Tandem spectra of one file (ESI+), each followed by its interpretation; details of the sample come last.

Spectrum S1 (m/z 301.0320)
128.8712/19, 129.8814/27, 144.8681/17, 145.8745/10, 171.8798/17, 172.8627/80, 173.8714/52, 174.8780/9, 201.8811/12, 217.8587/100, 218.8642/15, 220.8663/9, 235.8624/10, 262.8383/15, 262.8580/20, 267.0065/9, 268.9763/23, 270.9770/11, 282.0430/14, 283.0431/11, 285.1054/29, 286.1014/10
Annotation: Likely inorganic or metal-containing ion. Estimated probability 0.65. RT 35 s.

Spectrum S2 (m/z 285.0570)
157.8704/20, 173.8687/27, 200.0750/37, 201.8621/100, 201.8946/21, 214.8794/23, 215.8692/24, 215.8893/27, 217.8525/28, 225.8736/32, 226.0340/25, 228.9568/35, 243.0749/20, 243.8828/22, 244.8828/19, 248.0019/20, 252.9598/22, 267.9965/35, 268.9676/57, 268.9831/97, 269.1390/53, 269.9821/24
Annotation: Likely inorganic or metal-containing ion. Estimated probability 0.65. RT 36 s.

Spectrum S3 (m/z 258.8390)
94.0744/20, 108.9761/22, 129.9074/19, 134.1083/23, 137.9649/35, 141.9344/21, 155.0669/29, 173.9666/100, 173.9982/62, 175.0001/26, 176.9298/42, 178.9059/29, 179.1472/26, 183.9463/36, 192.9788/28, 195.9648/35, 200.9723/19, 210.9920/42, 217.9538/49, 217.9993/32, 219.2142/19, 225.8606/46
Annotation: Likely inorganic or metal-containing ion. Estimated probability 0.65. RT 36 s.

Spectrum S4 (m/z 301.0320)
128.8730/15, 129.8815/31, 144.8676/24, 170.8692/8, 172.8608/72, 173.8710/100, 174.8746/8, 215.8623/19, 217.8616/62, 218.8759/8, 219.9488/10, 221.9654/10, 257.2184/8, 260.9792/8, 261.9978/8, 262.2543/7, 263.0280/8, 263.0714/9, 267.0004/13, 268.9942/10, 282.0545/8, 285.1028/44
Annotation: Likely inorganic or metal-containing ion. Estimated probability 0.65. RT 36 s.

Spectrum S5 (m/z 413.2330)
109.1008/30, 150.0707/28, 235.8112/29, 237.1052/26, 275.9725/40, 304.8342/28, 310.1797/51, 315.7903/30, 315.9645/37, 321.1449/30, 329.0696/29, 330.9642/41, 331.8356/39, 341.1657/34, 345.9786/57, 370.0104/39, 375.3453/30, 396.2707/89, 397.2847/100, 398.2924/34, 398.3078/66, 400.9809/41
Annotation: Ion formula probably C25H33O5+. RT 36 s.

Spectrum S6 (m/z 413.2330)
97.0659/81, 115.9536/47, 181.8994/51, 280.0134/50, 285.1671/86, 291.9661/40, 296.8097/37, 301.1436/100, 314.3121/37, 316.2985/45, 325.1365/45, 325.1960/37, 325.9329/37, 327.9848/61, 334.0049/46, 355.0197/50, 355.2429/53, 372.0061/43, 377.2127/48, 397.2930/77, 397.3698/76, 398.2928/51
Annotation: Ion formula probably C25H33O5+. RT 37 s.

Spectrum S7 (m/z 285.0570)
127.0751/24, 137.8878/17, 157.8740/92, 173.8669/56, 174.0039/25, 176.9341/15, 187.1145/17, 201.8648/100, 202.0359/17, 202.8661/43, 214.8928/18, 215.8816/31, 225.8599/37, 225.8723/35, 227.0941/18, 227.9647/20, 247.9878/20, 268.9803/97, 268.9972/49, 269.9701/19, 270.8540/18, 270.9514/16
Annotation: Likely inorganic or metal-containing ion. Estimated probability 0.65. RT 37 s.

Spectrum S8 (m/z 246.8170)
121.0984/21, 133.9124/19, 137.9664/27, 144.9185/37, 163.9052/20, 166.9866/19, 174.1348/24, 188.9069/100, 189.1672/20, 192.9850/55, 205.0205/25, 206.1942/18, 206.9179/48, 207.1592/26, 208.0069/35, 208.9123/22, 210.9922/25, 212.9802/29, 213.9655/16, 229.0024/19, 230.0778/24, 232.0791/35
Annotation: Likely inorganic or metal-containing ion. Estimated probability 0.65. RT 37 s.

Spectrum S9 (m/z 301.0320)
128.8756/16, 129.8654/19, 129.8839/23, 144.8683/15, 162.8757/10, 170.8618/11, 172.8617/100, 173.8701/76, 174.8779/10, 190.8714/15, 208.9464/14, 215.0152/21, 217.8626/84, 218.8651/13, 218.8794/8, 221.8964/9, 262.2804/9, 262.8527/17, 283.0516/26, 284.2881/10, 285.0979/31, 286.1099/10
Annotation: Likely inorganic or metal-containing ion. Estimated probability 0.65. RT 37 s.

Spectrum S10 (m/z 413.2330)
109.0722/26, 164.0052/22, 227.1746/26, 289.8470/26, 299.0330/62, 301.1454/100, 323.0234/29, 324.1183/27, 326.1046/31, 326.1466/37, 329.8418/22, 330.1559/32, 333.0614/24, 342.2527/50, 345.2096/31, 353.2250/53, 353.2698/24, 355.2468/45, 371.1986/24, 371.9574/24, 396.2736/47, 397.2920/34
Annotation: Ion formula probably C25H33O5+. RT 37 s.

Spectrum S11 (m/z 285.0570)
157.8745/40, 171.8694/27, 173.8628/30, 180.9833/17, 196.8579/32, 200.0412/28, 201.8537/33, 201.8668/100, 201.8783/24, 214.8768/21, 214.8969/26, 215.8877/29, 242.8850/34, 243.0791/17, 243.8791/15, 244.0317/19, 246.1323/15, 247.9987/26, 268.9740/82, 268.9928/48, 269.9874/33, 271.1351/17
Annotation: Likely inorganic or metal-containing ion. Estimated probability 0.65. RT 38 s.

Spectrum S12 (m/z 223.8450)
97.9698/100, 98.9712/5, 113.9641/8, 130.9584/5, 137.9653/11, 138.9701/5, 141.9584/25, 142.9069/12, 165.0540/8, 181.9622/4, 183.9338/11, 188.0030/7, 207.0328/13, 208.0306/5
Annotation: Likely inorganic or metal-containing ion. Estimated probability 0.80. RT 39 s.

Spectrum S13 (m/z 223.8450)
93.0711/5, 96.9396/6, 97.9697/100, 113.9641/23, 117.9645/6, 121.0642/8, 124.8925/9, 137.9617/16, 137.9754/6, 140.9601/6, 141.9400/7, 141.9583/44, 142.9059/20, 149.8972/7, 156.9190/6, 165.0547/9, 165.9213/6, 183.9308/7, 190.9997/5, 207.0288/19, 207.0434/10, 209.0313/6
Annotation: Likely inorganic or metal-containing ion. Estimated probability 0.65. RT 39 s.

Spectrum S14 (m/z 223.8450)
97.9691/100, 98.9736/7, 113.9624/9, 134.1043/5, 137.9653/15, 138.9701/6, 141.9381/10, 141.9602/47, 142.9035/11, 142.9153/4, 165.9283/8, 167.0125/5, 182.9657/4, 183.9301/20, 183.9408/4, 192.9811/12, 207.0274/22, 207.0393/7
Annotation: Likely inorganic or metal-containing ion. Estimated probability 0.80. RT 39 s.

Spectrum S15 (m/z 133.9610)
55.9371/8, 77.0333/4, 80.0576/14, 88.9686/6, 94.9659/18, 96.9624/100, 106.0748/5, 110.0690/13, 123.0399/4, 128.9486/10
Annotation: Likely inorganic or metal-containing ion. Estimated probability 0.80. RT 40 s.

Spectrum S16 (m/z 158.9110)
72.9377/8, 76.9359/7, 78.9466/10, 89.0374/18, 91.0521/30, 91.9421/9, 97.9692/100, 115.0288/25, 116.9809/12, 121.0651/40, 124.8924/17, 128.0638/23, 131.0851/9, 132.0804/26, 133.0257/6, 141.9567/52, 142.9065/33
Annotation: Formula: undetermined. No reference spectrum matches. RT 40 s.

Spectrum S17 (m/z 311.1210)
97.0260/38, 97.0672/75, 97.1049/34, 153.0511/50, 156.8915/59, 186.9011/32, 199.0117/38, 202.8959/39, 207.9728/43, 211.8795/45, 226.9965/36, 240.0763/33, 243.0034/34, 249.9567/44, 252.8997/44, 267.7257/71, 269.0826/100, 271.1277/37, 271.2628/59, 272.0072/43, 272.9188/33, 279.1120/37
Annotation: Formula: undetermined. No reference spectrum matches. RT 40 s.

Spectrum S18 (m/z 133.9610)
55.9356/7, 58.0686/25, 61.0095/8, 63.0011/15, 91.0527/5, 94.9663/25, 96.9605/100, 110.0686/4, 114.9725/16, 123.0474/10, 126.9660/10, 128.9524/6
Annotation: Likely inorganic or metal-containing ion. Estimated probability 0.80. RT 41 s.

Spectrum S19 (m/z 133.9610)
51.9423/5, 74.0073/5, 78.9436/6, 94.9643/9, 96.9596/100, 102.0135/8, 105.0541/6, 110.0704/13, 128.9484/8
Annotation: Likely inorganic or metal-containing ion. Estimated probability 0.80. RT 43 s.

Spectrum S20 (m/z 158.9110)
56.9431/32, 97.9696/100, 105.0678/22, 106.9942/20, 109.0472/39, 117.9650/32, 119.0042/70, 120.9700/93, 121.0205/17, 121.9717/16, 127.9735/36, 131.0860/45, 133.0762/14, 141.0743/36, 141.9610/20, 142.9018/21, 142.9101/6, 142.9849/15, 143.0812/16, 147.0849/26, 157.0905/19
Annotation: Formula: undetermined. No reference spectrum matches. RT 43 s.

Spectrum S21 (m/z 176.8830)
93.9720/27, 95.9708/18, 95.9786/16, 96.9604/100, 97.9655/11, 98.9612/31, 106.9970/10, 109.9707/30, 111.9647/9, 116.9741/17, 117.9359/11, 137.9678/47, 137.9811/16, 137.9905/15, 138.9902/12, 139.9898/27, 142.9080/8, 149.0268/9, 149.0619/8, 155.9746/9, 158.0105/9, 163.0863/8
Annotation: Likely inorganic or metal-containing ion. Estimated probability 0.65. RT 44 s.

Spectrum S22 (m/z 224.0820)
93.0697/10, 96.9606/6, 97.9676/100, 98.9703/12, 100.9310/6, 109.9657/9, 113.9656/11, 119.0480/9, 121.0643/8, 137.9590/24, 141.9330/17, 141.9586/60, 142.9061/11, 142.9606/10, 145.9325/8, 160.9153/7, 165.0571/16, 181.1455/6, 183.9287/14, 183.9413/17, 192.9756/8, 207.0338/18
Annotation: Likely inorganic or metal-containing ion. Estimated probability 0.80. RT 45 s.

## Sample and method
Acquired on: Xevo TQ MS
This injection: run type: blank
Data set: L psaliote H35 pure compared on three substrates
